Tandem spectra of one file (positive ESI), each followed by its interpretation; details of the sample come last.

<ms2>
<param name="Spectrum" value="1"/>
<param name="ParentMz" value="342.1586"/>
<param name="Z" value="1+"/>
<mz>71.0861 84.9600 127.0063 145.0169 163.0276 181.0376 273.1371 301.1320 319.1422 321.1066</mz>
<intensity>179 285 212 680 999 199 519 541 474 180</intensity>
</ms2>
Likely metal adduct ion. Retention time: 2560 s.

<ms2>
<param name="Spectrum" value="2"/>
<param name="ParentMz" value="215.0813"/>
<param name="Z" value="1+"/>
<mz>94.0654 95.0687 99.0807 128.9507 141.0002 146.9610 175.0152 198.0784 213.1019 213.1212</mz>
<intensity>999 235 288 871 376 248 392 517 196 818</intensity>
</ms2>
Tentative composition C12H11N2O2+. Some main peaks are unassigned, so the spectrum may be mixed. Retention time: 2562 s.

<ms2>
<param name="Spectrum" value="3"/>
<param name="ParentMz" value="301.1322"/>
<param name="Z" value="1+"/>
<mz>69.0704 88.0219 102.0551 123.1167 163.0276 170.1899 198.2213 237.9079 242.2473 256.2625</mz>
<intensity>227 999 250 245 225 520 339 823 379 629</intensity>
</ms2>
Low-mass fragments fit 123.1167 C9H15+, 102.0551 C4H8NO2+, 69.0704 C5H9+. Formula: undetermined. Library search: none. Retention time: 2563 s.

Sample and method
Organism: Nelumbo nucifera
Mass spectrometer: Q Exactive
Study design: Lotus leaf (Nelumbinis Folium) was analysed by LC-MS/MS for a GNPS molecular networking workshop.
Method: Q Exactive
Material: leaf
Dataset: Workshop molecular network
MassIVE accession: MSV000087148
